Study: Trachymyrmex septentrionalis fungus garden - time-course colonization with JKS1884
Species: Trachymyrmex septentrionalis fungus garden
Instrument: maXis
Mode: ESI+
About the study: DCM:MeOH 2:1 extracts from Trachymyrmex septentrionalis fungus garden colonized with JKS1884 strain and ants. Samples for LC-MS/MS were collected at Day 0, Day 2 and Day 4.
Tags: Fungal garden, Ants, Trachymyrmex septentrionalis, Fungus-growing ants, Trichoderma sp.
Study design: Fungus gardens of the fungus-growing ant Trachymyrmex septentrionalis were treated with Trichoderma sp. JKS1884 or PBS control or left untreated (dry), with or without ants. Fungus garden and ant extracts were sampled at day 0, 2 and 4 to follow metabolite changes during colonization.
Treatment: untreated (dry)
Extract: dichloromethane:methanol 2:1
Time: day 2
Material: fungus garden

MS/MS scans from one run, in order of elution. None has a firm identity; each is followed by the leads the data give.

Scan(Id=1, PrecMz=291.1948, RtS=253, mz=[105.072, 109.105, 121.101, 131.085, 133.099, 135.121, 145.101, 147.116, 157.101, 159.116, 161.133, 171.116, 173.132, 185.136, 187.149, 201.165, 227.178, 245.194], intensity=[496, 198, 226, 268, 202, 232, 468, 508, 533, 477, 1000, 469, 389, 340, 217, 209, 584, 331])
Ion formula C18H27O3+; adduct and structure open. This scan alone may not settle the call.

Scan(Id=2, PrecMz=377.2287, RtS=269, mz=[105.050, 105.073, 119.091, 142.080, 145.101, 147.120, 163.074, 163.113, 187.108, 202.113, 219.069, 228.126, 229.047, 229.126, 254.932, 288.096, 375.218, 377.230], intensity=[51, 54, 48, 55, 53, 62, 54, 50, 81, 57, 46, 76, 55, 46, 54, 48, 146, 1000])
Best ion formula, uncertain: C20H34NaO5+.

Scan(Id=3, PrecMz=307.1899, RtS=270, mz=[95.087, 105.072, 107.050, 109.106, 111.083, 121.033, 121.067, 133.105, 135.048, 137.063, 145.101, 147.122, 159.121, 163.117, 171.113, 177.092, 201.165, 243.176], intensity=[136, 145, 111, 147, 166, 113, 107, 109, 112, 85, 106, 215, 105, 120, 93, 1000, 94, 242], label=["C7H11+", "", "C7H7O+", "", "", "", "", "", "", "", "C11H13+", "", "", "", "", "C11H13O2+", "C15H21+", "C17H23O+ (CH2O2 + H2O lost)"])
Ion C18H27O4+, likely [M+H]+ of C18H26O4; structure open.

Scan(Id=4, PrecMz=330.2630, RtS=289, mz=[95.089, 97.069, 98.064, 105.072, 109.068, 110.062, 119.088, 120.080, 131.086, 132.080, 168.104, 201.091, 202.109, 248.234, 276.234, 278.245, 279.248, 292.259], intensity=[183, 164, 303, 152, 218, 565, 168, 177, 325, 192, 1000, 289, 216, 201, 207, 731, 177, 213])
Ion formula C18H36NO4+; adduct and structure open. Much of the strong signal is not assigned to this ion.

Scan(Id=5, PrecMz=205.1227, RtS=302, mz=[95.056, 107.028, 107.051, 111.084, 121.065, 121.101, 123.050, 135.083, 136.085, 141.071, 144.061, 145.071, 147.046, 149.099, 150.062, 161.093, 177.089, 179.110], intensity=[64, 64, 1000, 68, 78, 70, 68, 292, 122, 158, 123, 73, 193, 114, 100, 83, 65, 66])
Best ion formula, uncertain: C13H17O2+. This scan alone may not settle the call. Much of the strong signal is not assigned to this ion.

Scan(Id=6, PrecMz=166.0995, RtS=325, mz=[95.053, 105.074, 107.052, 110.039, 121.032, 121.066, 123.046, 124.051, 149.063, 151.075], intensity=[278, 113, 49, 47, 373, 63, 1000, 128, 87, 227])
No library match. Tentative formulas, best first: C5H16N3OS+, score 0.13. Low-mass fragments fit 121.066 C8H9O+.

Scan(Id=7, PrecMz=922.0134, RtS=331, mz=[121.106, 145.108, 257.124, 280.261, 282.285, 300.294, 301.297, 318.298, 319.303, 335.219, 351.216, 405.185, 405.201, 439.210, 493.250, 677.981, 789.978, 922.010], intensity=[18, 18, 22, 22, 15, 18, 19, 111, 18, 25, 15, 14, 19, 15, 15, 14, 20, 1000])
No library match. No formula scored well. Mass differences fit C5H8O4 to 789.978.

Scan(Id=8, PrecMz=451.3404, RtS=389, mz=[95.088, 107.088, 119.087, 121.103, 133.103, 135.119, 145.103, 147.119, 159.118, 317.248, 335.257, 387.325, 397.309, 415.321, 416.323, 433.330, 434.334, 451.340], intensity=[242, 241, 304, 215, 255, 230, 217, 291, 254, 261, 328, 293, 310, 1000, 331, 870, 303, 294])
Ion formula C27H47O5+; adduct and structure open.

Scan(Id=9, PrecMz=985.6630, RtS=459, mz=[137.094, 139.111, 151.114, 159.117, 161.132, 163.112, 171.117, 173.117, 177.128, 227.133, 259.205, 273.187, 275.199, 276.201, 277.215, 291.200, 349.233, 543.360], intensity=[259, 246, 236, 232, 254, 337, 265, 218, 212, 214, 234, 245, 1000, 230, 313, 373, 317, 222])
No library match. No formula scored well. Low-mass fragments fit 159.117 C12H15+.

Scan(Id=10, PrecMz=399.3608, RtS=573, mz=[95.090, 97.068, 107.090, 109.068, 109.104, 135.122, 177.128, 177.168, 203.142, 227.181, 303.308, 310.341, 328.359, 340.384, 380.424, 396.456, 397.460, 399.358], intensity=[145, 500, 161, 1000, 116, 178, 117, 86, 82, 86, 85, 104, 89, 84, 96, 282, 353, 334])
Best ion formula, uncertain: C28H47O+. Much of the strong signal is not assigned to this ion.

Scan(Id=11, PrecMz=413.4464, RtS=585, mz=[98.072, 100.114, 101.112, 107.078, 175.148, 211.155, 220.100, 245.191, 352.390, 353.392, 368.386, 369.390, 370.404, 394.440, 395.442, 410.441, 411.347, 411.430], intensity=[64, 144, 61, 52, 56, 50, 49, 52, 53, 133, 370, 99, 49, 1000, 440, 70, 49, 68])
Best ion formula, uncertain: C26H57N2O+. This ion alone may not settle the call.

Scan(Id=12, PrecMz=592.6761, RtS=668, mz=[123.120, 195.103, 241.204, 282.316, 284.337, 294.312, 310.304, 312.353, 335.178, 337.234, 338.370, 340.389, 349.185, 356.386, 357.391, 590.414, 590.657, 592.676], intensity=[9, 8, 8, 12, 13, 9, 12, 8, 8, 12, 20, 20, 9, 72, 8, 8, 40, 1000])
Best ion formula, uncertain: C41H86N+. This scan alone may not settle the call.
